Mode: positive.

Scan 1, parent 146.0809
(72.0816 3054) C4H10N+;(81.0342 5249) C5H5O+;(82.0658 3313) C5H8N+;(83.0500 3418) C5H7O+;(100.0480 2976);(110.0605 3303) C6H8NO+;(111.0445 3730) C6H7O2+;(118.0655 6851);(128.0710 5962) C6H10NO2+;(146.0815 10000) precursor
The ion is C6H12NO3+. Estimated probability 1.00. It comes off at 5.9 min.

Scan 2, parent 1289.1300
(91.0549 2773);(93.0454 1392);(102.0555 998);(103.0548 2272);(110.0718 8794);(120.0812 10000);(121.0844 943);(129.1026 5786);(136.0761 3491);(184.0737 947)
Fragments with one fitting formula: 120.0812 C8H10N+, 110.0718 C5H8N3+, 103.0548 C8H7+, 102.0555 C4H8NO2+, 93.0454 C5H5N2+, 91.0549 C7H7+. Possible markers: 120.0812 (phenylalanine immonium), 110.0718 (histidine immonium), 91.0549 (benzyl or tropylium). It comes off at 5.9 min.

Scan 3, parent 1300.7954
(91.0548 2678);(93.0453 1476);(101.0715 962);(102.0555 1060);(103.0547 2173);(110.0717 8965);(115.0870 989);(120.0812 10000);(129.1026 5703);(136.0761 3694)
Fragments with one fitting formula: 120.0812 C8H10N+, 115.0870 C5H11N2O+, 110.0717 C5H8N3+, 103.0547 C8H7+, 102.0555 C4H8NO2+, 101.0715 C4H9N2O+, 93.0453 C5H5N2+, 91.0548 C7H7+. Possible markers: 120.0812 (phenylalanine immonium), 110.0717 (histidine immonium), 91.0548 (benzyl or tropylium). It comes off at 5.9 min.

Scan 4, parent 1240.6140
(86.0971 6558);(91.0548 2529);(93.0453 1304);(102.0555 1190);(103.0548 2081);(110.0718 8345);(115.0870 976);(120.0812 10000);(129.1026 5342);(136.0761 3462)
Fragments with one fitting formula: 120.0812 C8H10N+, 115.0870 C5H11N2O+, 110.0718 C5H8N3+, 103.0548 C8H7+, 102.0555 C4H8NO2+, 93.0453 C5H5N2+, 91.0548 C7H7+, 86.0971 C5H12N+. Possible markers: 120.0812 (phenylalanine immonium), 110.0718 (histidine immonium), 91.0548 (benzyl or tropylium). It comes off at 5.9 min.

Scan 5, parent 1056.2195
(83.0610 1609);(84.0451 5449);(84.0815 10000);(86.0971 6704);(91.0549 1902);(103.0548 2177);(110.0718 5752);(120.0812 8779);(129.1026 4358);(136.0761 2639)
Fragments with one fitting formula: 120.0812 C8H10N+, 110.0718 C5H8N3+, 103.0548 C8H7+, 91.0549 C7H7+, 86.0971 C5H12N+, 84.0815 C5H10N+, 84.0451 C4H6NO+, 83.0610 C4H7N2+. Possible markers: 120.0812 (phenylalanine immonium), 110.0718 (histidine immonium), 91.0549 (benzyl or tropylium). It comes off at 6.0 min.

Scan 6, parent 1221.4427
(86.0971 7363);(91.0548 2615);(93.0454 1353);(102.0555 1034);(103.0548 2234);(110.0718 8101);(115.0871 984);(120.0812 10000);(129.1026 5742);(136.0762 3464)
Fragments with one fitting formula: 136.0762 C8H10NO+, 120.0812 C8H10N+, 115.0871 C5H11N2O+, 110.0718 C5H8N3+, 103.0548 C8H7+, 102.0555 C4H8NO2+, 93.0454 C5H5N2+, 91.0548 C7H7+, 86.0971 C5H12N+. Possible markers: 136.0762 (tyrosine immonium), 120.0812 (phenylalanine immonium), 110.0718 (histidine immonium). It comes off at 6.0 min.

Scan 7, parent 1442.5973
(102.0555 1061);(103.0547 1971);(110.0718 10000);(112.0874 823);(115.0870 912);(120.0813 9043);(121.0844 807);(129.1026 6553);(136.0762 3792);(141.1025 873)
Fragments with one fitting formula: 136.0762 C8H10NO+, 120.0813 C8H10N+, 115.0870 C5H11N2O+, 112.0874 C5H10N3+, 110.0718 C5H8N3+, 103.0547 C8H7+, 102.0555 C4H8NO2+. Possible markers: 136.0762 (tyrosine immonium), 120.0813 (phenylalanine immonium), 110.0718 (histidine immonium). It comes off at 6.0 min.

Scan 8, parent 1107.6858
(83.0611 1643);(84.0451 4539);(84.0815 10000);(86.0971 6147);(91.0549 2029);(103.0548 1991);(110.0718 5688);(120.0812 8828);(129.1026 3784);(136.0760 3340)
Fragments with one fitting formula: 120.0812 C8H10N+, 110.0718 C5H8N3+, 103.0548 C8H7+, 91.0549 C7H7+, 86.0971 C5H12N+, 84.0815 C5H10N+, 84.0451 C4H6NO+, 83.0611 C4H7N2+. Possible markers: 120.0812 (phenylalanine immonium), 110.0718 (histidine immonium), 91.0549 (benzyl or tropylium). It comes off at 6.0 min.

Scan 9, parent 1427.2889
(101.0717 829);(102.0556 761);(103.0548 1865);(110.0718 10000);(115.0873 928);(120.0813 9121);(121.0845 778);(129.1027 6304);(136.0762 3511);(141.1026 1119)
Fragments with one fitting formula: 136.0762 C8H10NO+, 129.1027 C6H13N2O+, 120.0813 C8H10N+, 115.0873 C5H11N2O+, 110.0718 C5H8N3+, 103.0548 C8H7+, 102.0556 C4H8NO2+, 101.0717 C4H9N2O+. Possible markers: 136.0762 (tyrosine immonium), 120.0813 (phenylalanine immonium), 110.0718 (histidine immonium). It comes off at 6.0 min.

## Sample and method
Source: Mus musculus
MS platform: Q Exactive Plus
Preparation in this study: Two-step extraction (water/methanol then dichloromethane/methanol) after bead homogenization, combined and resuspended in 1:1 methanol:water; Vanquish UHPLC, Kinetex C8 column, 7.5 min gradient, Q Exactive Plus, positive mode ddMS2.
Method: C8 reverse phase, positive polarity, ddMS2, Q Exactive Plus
Treatment: uninfected control
Material: plasma
Latitude and longitude as deposited: 35.19 N, 97.44 W
Extract: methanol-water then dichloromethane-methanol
Health: healthy
Dataset: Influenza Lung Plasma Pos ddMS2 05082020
